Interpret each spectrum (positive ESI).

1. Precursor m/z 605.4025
m/z 151.0738 ... 2 (C7H12NaO2+), 161.0596 ... 2 (C10H9O2+), 163.1696 ... 2, 179.0705 ... 3 (C10H11O3+), 207.0662 ... 3 (C11H11O4+), 225.0764 ... 24 (C11H13O5+), 321.1271 ... 2, 372.4445 ... 2, 433.2558 ... 4 (C23H38NaO6+), 493.2767 ... 5 (C25H42NaO8+), 545.3818 ... 13 (C31H54NaO6+ (C2H4O2 lost)), 605.4028 ... 100 (C33H58NaO8+ (precursor))
Tentative composition C33H58NaO8+. (p = 0.67). Eluted at 371 s.

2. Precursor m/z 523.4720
m/z 79.0541 ... 2 (C6H7+), 81.0701 ... 33 (C6H9+), 83.0857 ... 15 (C6H11+), 85.1014 ... 14 (C6H13+), 95.0857 ... 32 (C7H11+), 97.1013 ... 15 (C7H13+), 109.1013 ... 25 (C8H13+), 111.1165 ... 13 (C8H15+), 123.1169 ... 15 (C9H15+), 125.1324 ... 4 (C9H17+), 137.1328 ... 8 (C10H17+), 343.8796 ... 2, 371.3715 ... 2, 434.6533 ... 2, 447.3480 ... 3, 523.4729 ... 100 (C33H63O4+ (precursor))
Tentative composition C33H63O4+. (p = 0.66). Eluted at 371 s.

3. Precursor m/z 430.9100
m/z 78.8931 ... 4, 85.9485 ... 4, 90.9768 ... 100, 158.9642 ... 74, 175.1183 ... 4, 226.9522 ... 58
Reads as inorganic or metal-containing ion. (p = 0.80). Eluted at 382 s.

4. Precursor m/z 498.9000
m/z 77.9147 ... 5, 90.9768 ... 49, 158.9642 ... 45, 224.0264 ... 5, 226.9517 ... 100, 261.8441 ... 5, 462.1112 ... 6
Likely salt cluster ion: C7H3O10F6Na6+. (p = 0.96). Eluted at 386 s.

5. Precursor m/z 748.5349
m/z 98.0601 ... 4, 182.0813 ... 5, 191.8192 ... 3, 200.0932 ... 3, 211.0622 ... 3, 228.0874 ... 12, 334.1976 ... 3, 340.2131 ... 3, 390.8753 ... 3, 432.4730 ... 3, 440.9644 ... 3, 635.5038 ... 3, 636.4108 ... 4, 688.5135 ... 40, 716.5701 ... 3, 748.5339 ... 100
Losses from the precursor: C2H4O2 to 688.5135. Tentative formulas, best first: C41H75NNaO9+, score 0.30. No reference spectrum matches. Eluted at 388 s.

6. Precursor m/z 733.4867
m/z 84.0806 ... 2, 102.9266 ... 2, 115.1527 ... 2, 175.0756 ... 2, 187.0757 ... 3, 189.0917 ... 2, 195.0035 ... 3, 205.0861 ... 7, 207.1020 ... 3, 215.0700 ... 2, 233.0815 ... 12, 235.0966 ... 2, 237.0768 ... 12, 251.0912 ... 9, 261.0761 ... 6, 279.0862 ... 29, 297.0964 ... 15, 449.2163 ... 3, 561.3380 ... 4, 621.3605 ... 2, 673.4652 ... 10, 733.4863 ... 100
Losses from the precursor: C2H4O2 to 673.4652. By mass alone: 84.0806 C5H10N+. Tentative formulas, best first: C40H70NaO10+, score 0.13. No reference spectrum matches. Eluted at 388 s.

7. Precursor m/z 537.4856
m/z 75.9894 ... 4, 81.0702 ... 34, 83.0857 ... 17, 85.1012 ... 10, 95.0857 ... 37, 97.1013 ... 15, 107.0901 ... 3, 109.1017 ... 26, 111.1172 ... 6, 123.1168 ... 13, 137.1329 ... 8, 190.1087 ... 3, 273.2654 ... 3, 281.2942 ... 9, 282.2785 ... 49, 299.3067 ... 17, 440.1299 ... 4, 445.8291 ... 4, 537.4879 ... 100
By mass alone: 137.1329 C10H17+, 123.1168 C9H15+, 111.1172 C8H15+, 109.1017 C8H13+, 97.1013 C7H13+, 95.0857 C7H11+, 85.1012 C6H13+, 83.0857 C6H11+, 81.0702 C6H9+. Formula: undetermined. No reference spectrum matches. Eluted at 391 s.

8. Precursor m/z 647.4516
m/z 76.8948 ... 1, 84.0883 ... 1, 111.0341 ... 1, 121.0651 ... 1 (C8H9O+), 165.0548 ... 1 (C9H9O3+), 183.0653 ... 1 (C9H11O4+), 193.0500 ... 4 (C10H9O4+), 211.0600 ... 12 (C10H11O5+), 261.8003 ... 1, 303.1569 ... 1 (C16H24NaO4+), 341.9226 ... 1, 363.1789 ... 4 (C18H28NaO6+), 423.2003 ... 7 (C20H32NaO8+), 474.2931 ... 2, 475.3027 ... 4 (C26H44NaO6+), 533.2527 ... 1, 535.3253 ... 18 (C28H48NaO8+), 587.4282 ... 7 (C34H60NaO6+ (C2H4O2 lost)), 647.4505 ... 100 (C36H64NaO8+ (precursor))
Likely formula C36H64O8 ([M+Na]+, ion C36H64NaO8+). (p = 0.86). Eluted at 394 s.

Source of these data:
Species: Bacillus subtilis
Acquired on: Q Exactive
This injection: medium: LB
Title: Bacilus subtilis fungus interaction II
